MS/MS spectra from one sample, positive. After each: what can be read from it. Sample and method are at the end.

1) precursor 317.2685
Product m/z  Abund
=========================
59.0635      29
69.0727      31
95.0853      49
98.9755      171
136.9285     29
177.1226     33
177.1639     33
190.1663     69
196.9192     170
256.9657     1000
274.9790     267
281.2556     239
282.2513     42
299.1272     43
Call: C18H37O4+; most likely C18H36O4 as [M+H]+. No structure assigned. Much of the strong signal is not assigned to this ion. Observed at 177 s.

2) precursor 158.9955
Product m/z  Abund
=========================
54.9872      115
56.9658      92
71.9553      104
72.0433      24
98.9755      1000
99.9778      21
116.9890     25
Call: Likely inorganic or metal-containing ion. Observed at 182 s.

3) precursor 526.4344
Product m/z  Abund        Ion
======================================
89.0605      50
89.0674      7
133.0865     82
177.1093     59
184.0721     76
185.0753     21
186.0736     14
221.1234     10
239.1498     22           C10H23O6+
283.1815     8
327.2029     367          C14H31O8+
406.2024     9
490.4426     10
508.3750     72
509.3782     14
509.4048     156          C27H57O8+
526.4303     1000         C27H60NO8+ precursor
Call: C27H60NO8+; most likely C27H56O8 as [M+NH4]+. No structure assigned. Likely class: Organooxygen compounds. Observed at 179 s.

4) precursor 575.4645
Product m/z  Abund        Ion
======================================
59.0665      12
157.1010     14
171.1058     12
187.1454     13
223.0516     25
241.1948     19
271.2051     16
279.1140     40
279.2364     37
321.0248     29
321.0382     23
323.2326     11
335.1744     54
361.2384     12
377.0899     60
389.3285     24           C22H45O5+
403.3572     16
415.3273     43
425.3417     16
433.1542     419
433.3333     116          C27H45O4+
441.3670     20
445.3411     26
447.3433     30
461.3685     57
493.2096     34
493.3460     41
503.4356     14
512.3023     12
515.3477     27
521.4148     28
521.4331     34           C36H57O2+
529.4589     18
539.4506     86           C36H59O3+
557.4554     496          C36H61O4+
575.4656     1000         C36H63O5+ precursor
Call: Tentative composition C36H63O5+. This scan alone may not settle the call. Observed at 181 s.

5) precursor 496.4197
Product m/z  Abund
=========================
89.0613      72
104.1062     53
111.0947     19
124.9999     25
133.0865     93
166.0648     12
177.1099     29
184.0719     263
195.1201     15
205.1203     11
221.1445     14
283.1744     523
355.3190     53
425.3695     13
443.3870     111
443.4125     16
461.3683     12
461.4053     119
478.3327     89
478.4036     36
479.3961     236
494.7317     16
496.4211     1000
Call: Mass differences fit NH3 to 479.3961. Small ions: 104.1062 C5H14NO+. Observed at 183 s.

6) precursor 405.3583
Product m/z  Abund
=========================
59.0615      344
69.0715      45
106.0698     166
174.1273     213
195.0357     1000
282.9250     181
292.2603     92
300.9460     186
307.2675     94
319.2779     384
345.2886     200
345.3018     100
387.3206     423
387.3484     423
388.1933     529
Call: Tentative composition C23H49O5+. This ion alone may not settle the call. Observed at 178 s.

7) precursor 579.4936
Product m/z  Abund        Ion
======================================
59.0628      39
97.1011      11
109.1052     17
116.9698     8
123.1174     8
133.0847     21
139.1125     15           C9H15O+
141.1281     16           C9H17O+
171.1049     7
185.1173     36           C10H17O3+
187.1163     8
195.0358     18
237.0839     11
279.2410     8
377.3694     41
391.3558     7
391.3921     7
401.3551     11
403.3572     15           C27H47O2+
415.0020     15
415.3672     8
417.3687     19
417.3774     8
419.3817     27
463.3750     8
519.2910     8
525.4653     61           C36H61O2+
525.4872     11
543.4769     101          C36H63O3+
561.4451     13
561.4861     350          C36H65O4+
561.5190     9
562.4312     18
562.4747     9
570.8975     22
579.4957     1000         C36H67O5+ precursor
Call: Tentative composition C36H67O5+. This scan alone may not settle the call. Observed at 176 s.

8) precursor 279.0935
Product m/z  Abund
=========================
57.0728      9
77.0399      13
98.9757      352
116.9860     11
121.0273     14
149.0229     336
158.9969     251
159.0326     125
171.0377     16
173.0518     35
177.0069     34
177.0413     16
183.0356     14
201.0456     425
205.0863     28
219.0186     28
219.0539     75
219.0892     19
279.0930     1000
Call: [M+H]+ of C18H15OP: Triphenylphosphine oxide, O=P(c1ccccc1)(c1ccccc1)c1ccccc1, or an isomer much like it. Observed at 185 s.

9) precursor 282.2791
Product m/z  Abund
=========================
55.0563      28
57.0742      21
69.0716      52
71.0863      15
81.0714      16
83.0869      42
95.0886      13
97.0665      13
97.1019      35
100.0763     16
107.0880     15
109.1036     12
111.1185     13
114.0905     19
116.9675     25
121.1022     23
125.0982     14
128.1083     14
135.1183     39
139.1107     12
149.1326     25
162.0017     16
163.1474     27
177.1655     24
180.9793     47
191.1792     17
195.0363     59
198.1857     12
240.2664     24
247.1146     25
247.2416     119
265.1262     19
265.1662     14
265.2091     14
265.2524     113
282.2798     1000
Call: Ion formula C18H36NO+; adduct and structure open. This scan alone may not settle the call. Observed at 170 s.

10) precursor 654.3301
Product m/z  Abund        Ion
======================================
337.0240     38
393.0865     48           C15H23O8P2+
469.1174     29
525.1797     140          C25H35O8P2+
581.2412     400          C29H43O8P2+
637.3032     1000         C33H51O8P2+
654.3306     138          C33H54NO8P2+ precursor
Call: [M+NH4]+ of C33H50O8P2; best candidate, uncertain: CC(C)(C)c1ccc(OP2(=O)OCC3(CO2)COP(=O)(Oc2ccc(C(C)(C)C)cc2C(C)(C)C)OC3)c(C(C)(C)C)c1. Observed at 161 s.
Chance of each structure for C33H50O8P2 [M+NH4]+: CC(C)(C)c1ccc(OP2(=O)OCC3(CO2)COP(=O)(Oc2ccc(C(C)(C)C)cc2C(C)(C)C)OC3)c(C(C)(C)C)c1, p=63%; none of these, p=37%

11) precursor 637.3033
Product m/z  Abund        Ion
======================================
337.0233     65
393.0864     69           C15H23O8P2+
469.1168     40           C21H27O8P2+
525.1787     213          C25H35O8P2+
581.2413     673          C29H43O8P2+
637.3033     1000         C33H51O8P2+ precursor
Call: Tentative composition C33H51O8P2+. This ion alone may not settle the call. Observed at 162 s.

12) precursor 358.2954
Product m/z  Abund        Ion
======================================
87.0452      97           C4H7O2+
91.0549      9
152.0677     6
167.0846     7
182.0742     5
212.2358     29           C14H30N+
228.0919     11
229.0381     16
233.0372     7
256.2646     9            C16H34NO+
256.9625     32
265.0584     7
272.2552     14
298.2732     166          C18H36NO2+
316.2908     8
341.0930     223
358.2947     1000         C20H40NO4+ precursor
Call: Tentative composition C20H40NO4+. Observed at 178 s.

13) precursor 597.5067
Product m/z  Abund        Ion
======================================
59.0627      55
97.1037      20
151.1164     35
245.2242     54
263.2364     112          C18H31O+
279.2313     57           C18H31O2+
280.2318     24
281.2478     474          C18H33O2+
293.2438     31
299.2588     199          C18H35O3+
308.2694     31
317.2681     331          C18H37O4+
319.2240     49
330.2890     26
401.3382     42
406.3902     20
418.3728     29
419.3561     39
419.3678     21
420.4078     37
431.3985     34
446.3804     27
449.3657     20
455.1322     144
526.4727     65
543.4824     41           C36H63O3+
544.4792     276
561.4843     223          C36H65O4+
562.4910     1000
579.4362     84
579.4976     452          C36H67O5+
580.4474     24
580.4987     213
595.5291     21
Call: Tentative composition C36H69O6+. Observed at 181 s.

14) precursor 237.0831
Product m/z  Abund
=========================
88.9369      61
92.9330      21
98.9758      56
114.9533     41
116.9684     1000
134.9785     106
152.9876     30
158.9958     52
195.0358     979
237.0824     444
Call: Likely calcium adduct ion: CaC8H21O3S+. Observed at 177 s.

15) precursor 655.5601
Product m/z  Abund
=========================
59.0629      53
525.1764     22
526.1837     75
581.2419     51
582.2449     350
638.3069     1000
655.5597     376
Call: Tentative composition C38H75N2O6+. This ion alone may not settle the call. Much of the strong signal is not assigned to this ion. Observed at 176 s.

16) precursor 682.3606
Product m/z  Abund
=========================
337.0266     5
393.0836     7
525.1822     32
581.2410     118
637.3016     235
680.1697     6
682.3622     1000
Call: Candidate ion formulas, none certain: C35H56NO10S+, score 0.13. Mass differences fit C2H7N to 637.3016. Observed at 162 s.

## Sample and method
Sample origin: Homo sapiens
Study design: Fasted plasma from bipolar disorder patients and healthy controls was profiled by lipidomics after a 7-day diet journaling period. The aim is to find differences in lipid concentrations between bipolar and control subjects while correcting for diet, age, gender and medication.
Sample: clinical group: bipolar disorder; material: fasted plasma; method: positive mode QTOF
Data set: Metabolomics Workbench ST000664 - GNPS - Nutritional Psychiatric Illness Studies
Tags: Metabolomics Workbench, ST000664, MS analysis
